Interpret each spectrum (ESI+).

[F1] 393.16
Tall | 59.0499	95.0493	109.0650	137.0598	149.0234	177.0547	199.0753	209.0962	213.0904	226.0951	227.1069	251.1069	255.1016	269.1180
Small ions: 109.0650 C7H9O+, 95.0493 C6H7O+, 59.0499 C3H7O+. No formula scored well. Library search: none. RT 3.3 min.

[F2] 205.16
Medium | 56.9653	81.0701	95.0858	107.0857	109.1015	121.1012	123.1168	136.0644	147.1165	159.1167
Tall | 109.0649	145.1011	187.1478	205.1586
Small ions: 159.1167 C12H15+, 147.1165 C11H15+, 145.1011 C11H13+, 123.1168 C9H15+, 121.1012 C9H13+, 109.1015 C8H13+, 109.0649 C7H9O+, 107.0857 C8H11+, 95.0858 C7H11+, 81.0701 C6H9+. No formula scored well. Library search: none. RT 3.9 min.

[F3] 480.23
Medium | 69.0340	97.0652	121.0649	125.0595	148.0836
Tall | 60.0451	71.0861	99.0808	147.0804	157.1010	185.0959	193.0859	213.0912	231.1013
Small ions: 157.1010 C12H13+, 121.0649 C8H9O+, 99.0808 C6H11O+, 97.0652 C6H9O+, 71.0861 C5H11+, 69.0340 C4H5O+, 60.0451 C2H6NO+. No formula scored well. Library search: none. RT 4.5 min.

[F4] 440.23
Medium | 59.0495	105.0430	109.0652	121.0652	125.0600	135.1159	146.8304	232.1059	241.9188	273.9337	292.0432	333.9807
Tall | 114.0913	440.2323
Small ions: 125.0600 C7H9O2+, 121.0652 C8H9O+, 114.0913 C6H12NO+, 109.0652 C7H9O+, 59.0495 C3H7O+. No formula scored well. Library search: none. RT 3.1 min.

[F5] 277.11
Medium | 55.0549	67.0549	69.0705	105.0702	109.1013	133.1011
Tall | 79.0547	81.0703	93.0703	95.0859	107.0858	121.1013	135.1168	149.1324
Small ions: 149.1324 C11H17+, 135.1168 C10H15+, 133.1011 C10H13+, 121.1013 C9H13+, 109.1013 C8H13+, 107.0858 C8H11+, 105.0702 C8H9+, 95.0859 C7H11+, 93.0703 C7H9+, 81.0703 C6H9+, 79.0547 C6H7+, 69.0705 C5H9+, 67.0549 C5H7+, 55.0549 C4H7+. No formula scored well. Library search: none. RT 5.3 min.

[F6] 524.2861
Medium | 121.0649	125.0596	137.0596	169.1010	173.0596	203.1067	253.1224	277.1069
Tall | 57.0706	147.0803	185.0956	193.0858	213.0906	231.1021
Small ions: 169.1010 C13H13+, 125.0596 C7H9O2+, 121.0649 C8H9O+, 57.0706 C4H9+. No formula scored well. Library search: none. RT 5.3 min.

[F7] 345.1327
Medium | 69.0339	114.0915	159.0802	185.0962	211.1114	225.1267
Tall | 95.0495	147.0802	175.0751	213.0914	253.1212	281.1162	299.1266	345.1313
Small ions: 114.0915 C6H12NO+, 95.0495 C6H7O+, 69.0339 C4H5O+. No formula scored well. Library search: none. RT 3.1 min.

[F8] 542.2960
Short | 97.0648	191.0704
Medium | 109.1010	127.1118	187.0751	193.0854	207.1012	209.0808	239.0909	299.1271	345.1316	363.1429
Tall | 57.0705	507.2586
Small ions: 127.1118 C8H15O+, 109.1010 C8H13+, 97.0648 C6H9O+, 57.0705 C4H9+. No formula scored well. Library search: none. RT 4.4 min.

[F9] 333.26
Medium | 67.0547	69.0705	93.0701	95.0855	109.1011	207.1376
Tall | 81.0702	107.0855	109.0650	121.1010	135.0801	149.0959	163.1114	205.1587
Small ions: 121.1010 C9H13+, 109.1011 C8H13+, 109.0650 C7H9O+, 107.0855 C8H11+, 95.0855 C7H11+, 93.0701 C7H9+, 81.0702 C6H9+, 69.0705 C5H9+, 67.0547 C5H7+. No formula scored well. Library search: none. RT 4.4 min.

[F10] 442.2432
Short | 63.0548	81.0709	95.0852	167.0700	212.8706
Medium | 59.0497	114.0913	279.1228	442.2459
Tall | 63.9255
Small ions: 114.0913 C6H12NO+, 95.0852 C7H11+, 59.0497 C3H7O+. No formula scored well. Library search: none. RT 3.1 min.

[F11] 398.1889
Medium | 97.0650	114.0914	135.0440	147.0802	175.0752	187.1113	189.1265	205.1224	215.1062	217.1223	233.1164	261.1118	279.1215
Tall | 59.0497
Tentative composition C20H29O8+. What was isolated is the M+1 isotope of that ion. RT 3.1 min.

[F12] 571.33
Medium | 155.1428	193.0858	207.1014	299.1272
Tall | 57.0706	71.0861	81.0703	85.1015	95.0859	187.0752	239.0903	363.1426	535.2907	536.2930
Small ions: 95.0859 C7H11+, 85.1015 C6H13+, 81.0703 C6H9+, 71.0861 C5H11+, 57.0706 C4H9+. No formula scored well. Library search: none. RT 5.3 min.

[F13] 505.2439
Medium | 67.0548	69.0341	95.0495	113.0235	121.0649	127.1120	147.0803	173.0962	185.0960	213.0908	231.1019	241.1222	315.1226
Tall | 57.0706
Small ions: 127.1120 C8H15O+, 121.0649 C8H9O+, 113.0235 C5H5O3+, 95.0495 C6H7O+, 69.0341 C4H5O+, 67.0548 C5H7+, 57.0706 C4H9+. No formula scored well. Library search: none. RT 5.1 min.

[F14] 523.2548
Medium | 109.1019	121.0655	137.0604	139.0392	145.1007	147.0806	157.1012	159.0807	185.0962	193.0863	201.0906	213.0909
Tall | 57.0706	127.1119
Small ions: 157.1012 C12H13+, 145.1007 C11H13+, 139.0392 C7H7O3+, 137.0604 C8H9O2+, 127.1119 C8H15O+, 121.0655 C8H9O+, 109.1019 C8H13+, 57.0706 C4H9+. No formula scored well. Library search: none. RT 5.1 min.

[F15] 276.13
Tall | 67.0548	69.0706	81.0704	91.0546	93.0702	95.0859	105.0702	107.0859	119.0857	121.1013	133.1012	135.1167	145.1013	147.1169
Small ions: 121.1013 C9H13+, 69.0706 C5H9+, 67.0548 C5H7+. No formula scored well. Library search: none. RT 5.1 min.

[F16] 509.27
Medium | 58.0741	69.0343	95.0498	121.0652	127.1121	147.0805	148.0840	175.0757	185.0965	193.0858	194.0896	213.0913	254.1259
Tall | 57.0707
Small ions: 127.1121 C8H15O+, 121.0652 C8H9O+, 95.0498 C6H7O+, 69.0343 C4H5O+, 57.0707 C4H9+. No formula scored well. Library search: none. RT 5.5 min.

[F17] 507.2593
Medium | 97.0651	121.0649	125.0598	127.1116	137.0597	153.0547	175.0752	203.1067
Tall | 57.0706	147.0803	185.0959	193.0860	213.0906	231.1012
Small ions: 153.0547 C8H9O3+, 125.0598 C7H9O2+, 121.0649 C8H9O+, 97.0651 C6H9O+, 57.0706 C4H9+. No formula scored well. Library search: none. RT 5.3 min.

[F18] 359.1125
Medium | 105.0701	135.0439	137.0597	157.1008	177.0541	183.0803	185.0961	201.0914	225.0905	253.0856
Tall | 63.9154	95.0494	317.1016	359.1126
Small ions: 157.1008 C12H13+, 105.0701 C8H9+, 95.0494 C6H7O+. No formula scored well. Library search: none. RT 3.4 min.

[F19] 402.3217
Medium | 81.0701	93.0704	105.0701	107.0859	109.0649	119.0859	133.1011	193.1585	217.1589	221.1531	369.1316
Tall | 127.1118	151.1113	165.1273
Small ions: 133.1011 C10H13+, 127.1118 C8H15O+, 119.0859 C9H11+, 109.0649 C7H9O+, 107.0859 C8H11+, 105.0701 C8H9+, 93.0704 C7H9+, 81.0701 C6H9+. No formula scored well. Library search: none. RT 3.7 min.

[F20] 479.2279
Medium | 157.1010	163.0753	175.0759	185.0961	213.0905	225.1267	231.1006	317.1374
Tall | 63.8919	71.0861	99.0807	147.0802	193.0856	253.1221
Small ions: 157.1010 C12H13+, 99.0807 C6H11O+, 71.0861 C5H11+. No formula scored well. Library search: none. RT 4.7 min.

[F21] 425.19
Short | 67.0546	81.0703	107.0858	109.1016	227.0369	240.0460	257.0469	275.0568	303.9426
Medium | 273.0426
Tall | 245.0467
Small ions: 109.1016 C8H13+, 107.0858 C8H11+, 81.0703 C6H9+, 67.0546 C5H7+. No formula scored well. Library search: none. RT 3.9 min.

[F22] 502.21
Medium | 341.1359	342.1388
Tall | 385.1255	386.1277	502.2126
Tentative composition C25H34NaO9+. What was isolated is the M+1 isotope of that ion. RT 4.5 min.

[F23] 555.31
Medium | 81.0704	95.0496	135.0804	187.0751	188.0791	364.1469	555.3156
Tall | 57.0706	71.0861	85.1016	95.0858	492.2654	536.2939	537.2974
Small ions: 135.0804 C9H11O+, 95.0858 C7H11+, 95.0496 C6H7O+, 85.1016 C6H13+, 81.0704 C6H9+, 71.0861 C5H11+, 57.0706 C4H9+. No formula scored well. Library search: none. RT 5.3 min.

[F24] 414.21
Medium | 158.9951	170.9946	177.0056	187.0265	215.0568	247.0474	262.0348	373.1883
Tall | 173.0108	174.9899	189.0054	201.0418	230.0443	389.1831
No formula scored well. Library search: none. RT 5.4 min.

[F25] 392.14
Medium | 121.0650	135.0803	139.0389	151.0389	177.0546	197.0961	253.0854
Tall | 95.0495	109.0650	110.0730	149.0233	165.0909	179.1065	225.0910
Small ions: 139.0389 C7H7O3+, 121.0650 C8H9O+, 109.0650 C7H9O+, 95.0495 C6H7O+. No formula scored well. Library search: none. RT 3.3 min.

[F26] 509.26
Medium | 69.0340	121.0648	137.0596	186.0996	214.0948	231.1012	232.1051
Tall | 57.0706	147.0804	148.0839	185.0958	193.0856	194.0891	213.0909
Small ions: 121.0648 C8H9O+, 69.0340 C4H5O+, 57.0706 C4H9+. No formula scored well. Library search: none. RT 5.3 min.

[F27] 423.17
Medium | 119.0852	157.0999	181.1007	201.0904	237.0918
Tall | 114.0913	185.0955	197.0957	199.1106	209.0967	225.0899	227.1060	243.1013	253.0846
Small ions: 119.0852 C9H11+, 114.0913 C6H12NO+. No formula scored well. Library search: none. RT 3.4 min.

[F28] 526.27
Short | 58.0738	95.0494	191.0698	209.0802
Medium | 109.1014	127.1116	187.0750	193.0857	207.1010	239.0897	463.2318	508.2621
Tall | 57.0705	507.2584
Tentative composition C27H41O10+. What was isolated is the M+1 isotope of that ion. RT 4.4 min.

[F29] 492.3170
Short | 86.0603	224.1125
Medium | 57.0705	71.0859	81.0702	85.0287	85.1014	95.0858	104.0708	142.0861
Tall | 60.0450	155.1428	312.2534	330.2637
Small ions: 104.0708 C4H10NO2+, 95.0858 C7H11+, 86.0603 C4H8NO+, 85.1014 C6H13+, 85.0287 C4H5O2+, 81.0702 C6H9+, 71.0859 C5H11+, 60.0450 C2H6NO+, 57.0705 C4H9+. No formula scored well. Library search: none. RT 3.7 min.

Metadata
Organism or sample type: Euphorbiaceae
Instrument: Q-Exactive Plus
Preparation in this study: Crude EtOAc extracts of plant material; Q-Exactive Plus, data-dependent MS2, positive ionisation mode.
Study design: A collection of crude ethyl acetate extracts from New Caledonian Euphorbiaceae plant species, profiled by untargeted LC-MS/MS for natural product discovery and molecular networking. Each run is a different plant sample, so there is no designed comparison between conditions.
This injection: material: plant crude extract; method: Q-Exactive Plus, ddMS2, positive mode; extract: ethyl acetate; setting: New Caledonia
Study: New Caledonian Euphorbiaceae part1
